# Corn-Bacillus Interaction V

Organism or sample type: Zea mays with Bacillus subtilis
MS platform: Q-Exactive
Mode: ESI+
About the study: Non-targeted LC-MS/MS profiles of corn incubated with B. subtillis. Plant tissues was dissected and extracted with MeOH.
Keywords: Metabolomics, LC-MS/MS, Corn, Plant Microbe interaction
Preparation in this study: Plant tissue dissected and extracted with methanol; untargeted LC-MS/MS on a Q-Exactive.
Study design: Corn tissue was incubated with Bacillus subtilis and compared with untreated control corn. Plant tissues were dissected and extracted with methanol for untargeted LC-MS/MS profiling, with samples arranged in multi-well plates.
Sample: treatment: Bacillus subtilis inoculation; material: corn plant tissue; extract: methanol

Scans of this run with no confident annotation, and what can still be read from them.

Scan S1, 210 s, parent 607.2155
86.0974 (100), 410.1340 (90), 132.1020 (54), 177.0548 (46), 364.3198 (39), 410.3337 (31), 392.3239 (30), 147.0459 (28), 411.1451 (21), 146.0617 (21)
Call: Low-mass fragments fit 132.1020 C6H14NO2+.

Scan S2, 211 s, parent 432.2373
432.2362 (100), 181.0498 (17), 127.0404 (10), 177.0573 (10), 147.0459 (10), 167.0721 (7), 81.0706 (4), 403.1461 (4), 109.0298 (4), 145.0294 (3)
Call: Ion formula probably C24H34NO6+. A better scan would help confirm this.
Peak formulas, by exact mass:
- 81.0706 C6H9+
- 145.0294 C9H5O2+
- 167.0721 C12H9N+•
- 177.0573 C13H7N+•
- 181.0498 C9H9O4+
- 432.2362 C24H34NO6+ precursor

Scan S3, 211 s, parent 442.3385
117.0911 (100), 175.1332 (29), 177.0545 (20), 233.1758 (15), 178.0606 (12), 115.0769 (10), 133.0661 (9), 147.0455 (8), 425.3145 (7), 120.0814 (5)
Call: [M+NH4]+ of C21H44O8, probably PPG (7), CC(O)COC(C)COC(C)COC(C)COC(C)COC(C)COC(C)CO.
Peak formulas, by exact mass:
- 117.0911 C6H13O2+
- 175.1332 C9H19O3+
- 233.1758 C12H25O4+
Structure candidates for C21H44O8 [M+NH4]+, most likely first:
- 72% PPG (7), CC(O)COC(C)COC(C)COC(C)COC(C)COC(C)COC(C)CO
- 4% CC(O)COCC(C)OCC(C)OCC(C)OCC(C)OCC(C)OCC(C)O
- 24% something else

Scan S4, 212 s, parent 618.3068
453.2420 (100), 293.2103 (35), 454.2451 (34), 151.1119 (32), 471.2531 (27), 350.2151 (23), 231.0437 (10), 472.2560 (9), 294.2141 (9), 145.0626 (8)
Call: Ion formula probably C28H48N3O10S+.
Peak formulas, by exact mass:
- 151.1119 C10H15O+
- 293.2103 C18H29O3+
- 350.2151 C20H32NO2S+
- 471.2531 C23H39N2O6S+
Structure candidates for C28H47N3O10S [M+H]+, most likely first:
- 13% CCCCCC(O)C(C=CC(=O)CCCCCCCC(=O)O)SCC(NC(=O)CCC(N)C(=O)O)C(=O)NCC(=O)O (in silico)
- 87% something else

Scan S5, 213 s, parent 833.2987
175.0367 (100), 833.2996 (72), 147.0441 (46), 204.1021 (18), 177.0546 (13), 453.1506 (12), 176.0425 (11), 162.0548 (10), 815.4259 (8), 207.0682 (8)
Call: C42H50NaO16+; most likely C42H50O16 as [M+Na]+. No structure assigned. A better scan would help confirm this.
Peak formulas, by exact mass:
- 147.0441 C9H7O2+
- 175.0367 C8H8NaO3+
- 177.0546 C10H9O3+
- 833.2996 C42H50NaO16+ precursor
Structure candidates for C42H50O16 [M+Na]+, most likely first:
- 16% COc1cc(C(O)C(CO)Oc2c(OC)cc(C3OCC4C(c5cc(OC)c(OC(CO)C(O)c6ccc(O)c(OC)c6)c(OC)c5)OCC34)cc2OC)ccc1O
- 4% COc1cc(C(O)C(CO)Oc2ccc(C(O)C(CO)Oc3c(OC)cc(C4OCC5C(c6cc(OC)c(O)c(OC)c6)OCC45)cc3OC)cc2OC)ccc1O
- 3% COc1cc(C(O)C(CO)Oc2c(OC)cc(C(O)C(CO)Oc3c(OC)cc(C4Oc5c(OC)cc(C=CCO)cc5C4CO)cc3OC)cc2OC)ccc1O
- 3% COc1cc(C(O)C(CO)Oc2c(OC)cc(C3OCC4C(c5cc(OC)c(OC(CO)C(O)c6cccc(O)c6OC)c(OC)c5)OCC34)cc2OC)ccc1O
- 74% something else

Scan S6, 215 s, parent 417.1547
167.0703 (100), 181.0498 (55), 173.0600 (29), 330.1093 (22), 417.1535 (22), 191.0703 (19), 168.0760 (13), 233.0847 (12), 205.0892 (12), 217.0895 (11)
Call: C22H25O8+; most likely C22H24O8 as [M+H]+. No structure assigned. A better scan would help confirm this.
Peak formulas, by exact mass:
- 167.0703 C9H11O3+
- 173.0600 C11H9O2+
- 181.0498 C9H9O4+
- 191.0703 C11H11O3+
- 330.1093 C18H18O6+•
- 417.1535 C22H25O8+ precursor
Structure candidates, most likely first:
- 6% COc1cc(C2OCC3C(c4cc(OC)c5c(c4)OCO5)OCC23)cc(OC)c1O as [M+H]+
- 3% COc1cc(C2OCC3C(c4cc(OC)c(O)c(OC)c4)OCC23)cc(C=O)c1O as [M+H]+
- 3% Ciwujiatone, COc1cc(C(=O)C2COC(c3cc(OC)c(O)c(OC)c3)C2CO)cc(OC)c1O as [M+H-H2O]+
- 3% 1-Acetoxypinoresinol, COc1cc(C2OCC3(OC(C)=O)C(c4ccc(O)c(OC)c4)OCC23)ccc1O as [M+H]+
- 85% something else

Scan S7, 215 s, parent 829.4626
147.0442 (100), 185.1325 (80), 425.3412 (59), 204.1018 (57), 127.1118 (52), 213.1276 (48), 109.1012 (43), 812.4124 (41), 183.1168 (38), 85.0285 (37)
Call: Low-mass fragments fit 127.1118 C8H15O+, 109.1012 C8H13+, 85.0285 C4H5O2+.

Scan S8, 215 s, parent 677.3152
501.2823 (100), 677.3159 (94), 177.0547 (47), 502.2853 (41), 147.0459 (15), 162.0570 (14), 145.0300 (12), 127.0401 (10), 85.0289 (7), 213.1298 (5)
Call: Ion formula probably C33H50NaO13+.
Peak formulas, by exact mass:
- 85.0289 C4H5O2+
- 177.0547 C10H9O3+
- 501.2823 C27H42NaO7+
- 677.3159 C33H50NaO13+ precursor

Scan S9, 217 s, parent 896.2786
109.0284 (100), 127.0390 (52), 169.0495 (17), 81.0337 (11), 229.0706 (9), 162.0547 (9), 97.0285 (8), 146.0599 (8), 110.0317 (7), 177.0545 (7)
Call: Ion formula probably C40H50NO22+. A better scan would help confirm this.
Peak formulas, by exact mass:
- 81.0337 C5H5O+
- 97.0285 C5H5O2+
- 109.0284 C6H5O2+
- 127.0390 C6H7O3+
- 162.0547 C9H8NO2+
- 169.0495 C8H9O4+
- 177.0545 C10H9O3+
- 229.0706 C10H13O6+

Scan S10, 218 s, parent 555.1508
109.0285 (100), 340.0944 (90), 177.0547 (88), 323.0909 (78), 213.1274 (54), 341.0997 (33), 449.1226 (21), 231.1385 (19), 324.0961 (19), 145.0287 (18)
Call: Ion formula probably C28H27O12+.
Peak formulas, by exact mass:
- 109.0285 C6H5O2+
- 145.0287 C9H5O2+
- 177.0547 C10H9O3+
- 213.1274 C15H17O+
- 231.1385 C15H19O2+
- 323.0909 C19H15O5+
- 340.0944 C19H16O6+•
- 449.1226 C25H21O8+

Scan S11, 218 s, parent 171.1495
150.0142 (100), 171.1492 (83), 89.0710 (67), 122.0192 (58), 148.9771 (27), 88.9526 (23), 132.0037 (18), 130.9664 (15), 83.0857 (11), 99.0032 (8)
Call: Ion formula probably C9H19N2O+. This spectrum alone may not be enough to confirm it. Some main peaks are unassigned, so the spectrum may be mixed.

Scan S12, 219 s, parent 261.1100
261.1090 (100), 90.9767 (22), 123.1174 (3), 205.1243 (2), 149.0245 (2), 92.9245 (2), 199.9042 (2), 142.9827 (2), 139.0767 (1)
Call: Ion formula probably C13H18NaO4+. Another ion of the same compound would help confirm this.

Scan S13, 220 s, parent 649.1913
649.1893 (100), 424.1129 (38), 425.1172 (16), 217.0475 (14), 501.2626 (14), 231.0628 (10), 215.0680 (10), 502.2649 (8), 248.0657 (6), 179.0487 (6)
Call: C32H34NaO13+; most likely C32H34O13 as [M+Na]+. No structure assigned.
Peak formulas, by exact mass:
- 179.0487 C13H7O+
- 215.0680 C11H12NaO3+
- 217.0475 C10H10NaO4+
- 231.0628 C11H12NaO4+
- 248.0657 C11H13NaO5+•
- 424.1129 C21H21NaO8+•
- 649.1893 C32H34NaO13+ precursor

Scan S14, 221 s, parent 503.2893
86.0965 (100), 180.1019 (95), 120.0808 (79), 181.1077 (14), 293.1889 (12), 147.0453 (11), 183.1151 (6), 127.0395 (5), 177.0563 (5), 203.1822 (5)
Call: Candidate ion formulas, none certain: C23H43N4O6S+ (82% of fragment height). Low-mass fragments fit 127.0395 C6H7O3+, 120.0808 C8H10N+, 86.0965 C5H12N+. Commonly read as 120.0808 (phenylalanine immonium), 86.0965 (leucine or isoleucine immonium), though other structures fit.

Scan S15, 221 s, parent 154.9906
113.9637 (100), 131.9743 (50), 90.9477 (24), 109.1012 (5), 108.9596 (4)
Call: Likely inorganic or metal-containing ion.

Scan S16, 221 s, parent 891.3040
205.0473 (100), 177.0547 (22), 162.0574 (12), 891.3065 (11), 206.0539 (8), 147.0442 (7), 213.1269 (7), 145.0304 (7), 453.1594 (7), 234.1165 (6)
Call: C44H52NaO18+; most likely C44H52O18 as [M+Na]+. No structure assigned. A better scan would help confirm this.
Peak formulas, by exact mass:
- 147.0442 C9H7O2+
- 177.0547 C10H9O3+
- 205.0473 C9H10NaO4+
- 213.1269 C15H17O+
- 891.3065 C44H52NaO18+ precursor
Structure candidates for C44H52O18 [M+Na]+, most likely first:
- 10% COc1cc(C(=O)C(CO)Oc2c(OC)cc(C3OCC4C(c5cc(OC)c(OC(CO)C(O)c6cc(OC)c(O)c(OC)c6)c(OC)c5)OCC34)cc2OC)cc(OC)c1O (in silico)
- 3% COc1cc(C(=O)C(CO)Oc2c(OC)cc(C(O)C(CO)Oc3c(OC)cc(C4OCC5C(c6cc(OC)c(O)c(OC)c6)OCC45)cc3OC)cc2OC)cc(OC)c1O (in silico)
- 87% something else

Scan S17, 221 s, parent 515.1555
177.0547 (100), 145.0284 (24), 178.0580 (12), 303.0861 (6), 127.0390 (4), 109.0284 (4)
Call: C26H27O11+; most likely C26H26O11 as [M+H]+. No structure assigned.
Peak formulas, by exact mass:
- 109.0284 C6H5O2+
- 127.0390 C6H7O3+
- 145.0284 C9H5O2+
- 177.0547 C10H9O3+
- 303.0861 C16H15O6+
Structure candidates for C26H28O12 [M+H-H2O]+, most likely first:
- 9% COc1cc(C=CC(=O)OC2C(O)C(O)C(O)C(OC(=O)C=Cc3ccc(O)c(OC)c3)C2O)ccc1O
- 6% COc1cc(C=CC(=O)OC2C(O)C(O)C(OC(=O)C=Cc3ccc(O)c(OC)c3)C(O)C2O)ccc1O
- 85% something else

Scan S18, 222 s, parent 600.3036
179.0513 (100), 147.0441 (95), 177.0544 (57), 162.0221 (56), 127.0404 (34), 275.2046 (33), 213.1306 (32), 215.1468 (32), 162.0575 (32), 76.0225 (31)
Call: Unknown.

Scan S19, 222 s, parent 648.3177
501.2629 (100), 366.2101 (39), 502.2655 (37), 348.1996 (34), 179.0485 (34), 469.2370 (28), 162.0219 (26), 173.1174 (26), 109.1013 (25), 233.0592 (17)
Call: Low-mass fragments fit 173.1174 C9H17O3+, 109.1013 C8H13+.

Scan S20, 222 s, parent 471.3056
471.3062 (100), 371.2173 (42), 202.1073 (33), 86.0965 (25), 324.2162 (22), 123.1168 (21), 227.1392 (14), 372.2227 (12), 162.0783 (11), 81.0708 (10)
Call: Ion formula probably C24H43N2O7+. A better scan would help confirm this.
Peak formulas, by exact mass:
- 81.0708 C6H9+
- 86.0965 C5H12N+
- 123.1168 C9H15+
- 162.0783 C9H10N2O+•
- 202.1073 C9H16NO4+
- 227.1392 C11H19N2O3+
- 324.2162 C18H30NO4+
- 371.2173 C18H31N2O6+
- 471.3062 C24H43N2O7+ precursor

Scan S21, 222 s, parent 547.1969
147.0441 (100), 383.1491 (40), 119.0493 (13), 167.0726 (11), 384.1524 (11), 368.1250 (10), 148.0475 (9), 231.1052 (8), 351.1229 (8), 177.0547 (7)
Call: C31H31O9+; most likely C31H30O9 as [M+H]+. No structure assigned.
Peak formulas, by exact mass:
- 119.0493 C8H7O+
- 147.0441 C9H7O2+
- 177.0547 C10H9O3+
- 351.1229 C21H19O5+
- 383.1491 C22H23O6+

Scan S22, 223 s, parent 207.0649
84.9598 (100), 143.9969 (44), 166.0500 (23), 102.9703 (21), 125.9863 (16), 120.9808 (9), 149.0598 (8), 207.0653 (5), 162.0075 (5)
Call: Likely calcium adduct ion: CaC5H15N2O4+.

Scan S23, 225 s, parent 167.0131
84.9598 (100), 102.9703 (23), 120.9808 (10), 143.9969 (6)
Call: Likely inorganic or metal-containing ion.

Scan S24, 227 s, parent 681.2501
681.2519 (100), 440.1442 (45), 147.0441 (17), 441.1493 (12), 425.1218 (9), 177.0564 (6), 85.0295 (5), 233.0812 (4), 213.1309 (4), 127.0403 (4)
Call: Tentatively COc1cc(C(OC)C(CO)Oc2c(OC)cc(C3OCC4C(c5cc(OC)c(O)c(OC)c5)OCC34)cc2OC)cc(OC)c1O or a related isomer (C34H42O13, [M+Na]+).
Peak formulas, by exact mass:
- 147.0441 C9H7O2+
- 233.0812 C13H13O4+
- 440.1442 C22H25NaO8+•
- 681.2519 C34H42NaO13+ precursor
Structure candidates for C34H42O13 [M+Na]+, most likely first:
- 34% COc1cc(C(OC)C(CO)Oc2c(OC)cc(C3OCC4C(c5cc(OC)c(O)c(OC)c5)OCC34)cc2OC)cc(OC)c1O
- 66% something else

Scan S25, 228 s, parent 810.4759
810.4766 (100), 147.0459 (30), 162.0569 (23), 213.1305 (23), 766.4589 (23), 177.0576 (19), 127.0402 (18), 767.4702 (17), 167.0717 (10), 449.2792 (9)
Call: Losses from the precursor: HNCO to 767.4702.

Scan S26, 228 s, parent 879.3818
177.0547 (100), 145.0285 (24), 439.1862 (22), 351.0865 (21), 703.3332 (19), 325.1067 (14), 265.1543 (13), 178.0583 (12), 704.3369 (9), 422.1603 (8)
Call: C48H55N4O12+; most likely C48H54N4O12 as [M+H]+. No structure assigned.
Peak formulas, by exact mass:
- 145.0285 C9H5O2+
- 177.0547 C10H9O3+
- 265.1543 C14H21N2O3+
- 422.1603 C24H24NO6+
- 439.1862 C24H27N2O6+
- 703.3332 C38H47N4O9+

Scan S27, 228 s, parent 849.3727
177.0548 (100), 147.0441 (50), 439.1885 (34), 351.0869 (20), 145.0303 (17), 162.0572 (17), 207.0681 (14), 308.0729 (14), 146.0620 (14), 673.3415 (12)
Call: Ion formula probably C47H53N4O11+. A better scan would help confirm this.
Peak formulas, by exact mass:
- 147.0441 C9H7O2+
- 177.0548 C10H9O3+
- 207.0681 C14H9NO+•
- 308.0729 C9H14N3O9+

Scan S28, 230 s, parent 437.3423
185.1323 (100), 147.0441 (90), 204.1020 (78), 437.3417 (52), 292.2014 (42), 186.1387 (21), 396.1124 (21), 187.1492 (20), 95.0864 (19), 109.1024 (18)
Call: Composition C30H45O2+; not identified further. Another ion of the same compound would help confirm this.

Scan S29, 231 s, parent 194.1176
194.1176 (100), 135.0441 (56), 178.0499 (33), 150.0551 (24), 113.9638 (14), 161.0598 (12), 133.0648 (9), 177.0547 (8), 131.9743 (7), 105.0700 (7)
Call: C11H16NO2+; most likely C11H15NO2 as [M+H]+. No structure assigned.
Peak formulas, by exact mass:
- 105.0700 C8H9+ loss of C3H7NO2
- 133.0648 C9H9O+ loss of C2H7NO
- 135.0441 C8H7O2+ loss of C3H9N
- 150.0551 C8H8NO2+ loss of C3H8
- 194.1176 C11H16NO2+ precursor

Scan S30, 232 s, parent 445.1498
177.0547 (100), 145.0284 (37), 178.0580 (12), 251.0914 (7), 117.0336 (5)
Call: Tentatively Diferuloyl glycerol, COc1cc(C=CC(=O)OCC(O)COC(=O)C=Cc2ccc(O)c(OC)c2)ccc1O (C23H24O9, [M+H]+).
Peak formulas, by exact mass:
- 117.0336 C8H5O+
- 145.0284 C9H5O2+
- 177.0547 C10H9O3+
- 251.0914 C13H15O5+
Structure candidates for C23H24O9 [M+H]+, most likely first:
- 61% Diferuloyl glycerol, COc1cc(C=CC(=O)OCC(O)COC(=O)C=Cc2ccc(O)c(OC)c2)ccc1O
- 26% 1,2-diferuloyl-glycerol, COc1cc(C=CC(=O)OCC(CO)OC(=O)C=Cc2ccc(O)c(OC)c2)ccc1O
- 13% something else

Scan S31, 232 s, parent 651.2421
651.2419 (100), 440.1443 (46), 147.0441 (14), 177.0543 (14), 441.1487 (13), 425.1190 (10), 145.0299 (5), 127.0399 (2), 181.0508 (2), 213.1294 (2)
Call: Tentatively COc1cc(C(OC)C(CO)Oc2c(OC)cc(C3OCC4C(c5cc(OC)c(O)c(OC)c5)OCC34)cc2OC)ccc1O or a related isomer (C33H40O12, [M+Na]+).
Peak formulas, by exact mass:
- 127.0399 C6H7O3+
- 147.0441 C9H7O2+
- 177.0543 C10H9O3+
- 425.1190 C21H22NaO8+
- 651.2419 C33H40NaO12+ precursor
Structure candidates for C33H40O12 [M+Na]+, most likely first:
- 27% COc1cc(C(OC)C(CO)Oc2c(OC)cc(C3OCC4C(c5cc(OC)c(O)c(OC)c5)OCC34)cc2OC)ccc1O
- 4% COc1cc(C(O)C(C)Oc2c(OC)cc(C3OCC4C(c5cc(OC)c(O)c(OC)c5)OCC34)cc2OC)cc(OC)c1O (in silico)
- 69% something else

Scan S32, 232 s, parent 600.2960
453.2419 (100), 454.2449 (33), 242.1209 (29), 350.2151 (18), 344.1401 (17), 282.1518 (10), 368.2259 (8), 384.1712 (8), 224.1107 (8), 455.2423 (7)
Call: Ion formula probably C28H46N3O9S+. Another ion of the same compound would help confirm this.
Peak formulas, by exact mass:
- 224.1107 C12H18NOS+
- 242.1209 C12H20NO2S+
- 282.1518 C15H24NO2S+
- 344.1401 C15H24N2O5S+•
- 350.2151 C20H32NO2S+
- 368.2259 C20H34NO3S+
- 453.2419 C23H37N2O5S+

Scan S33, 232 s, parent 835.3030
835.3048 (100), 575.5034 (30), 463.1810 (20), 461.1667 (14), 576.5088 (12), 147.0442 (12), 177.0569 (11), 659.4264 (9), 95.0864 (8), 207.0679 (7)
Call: Low-mass fragments fit 95.0864 C7H11+.

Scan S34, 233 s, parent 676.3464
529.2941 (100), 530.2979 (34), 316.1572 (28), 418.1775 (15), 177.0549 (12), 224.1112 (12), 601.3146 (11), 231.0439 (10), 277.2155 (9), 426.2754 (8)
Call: Losses from the precursor: C2H5NO2 to 601.3146.
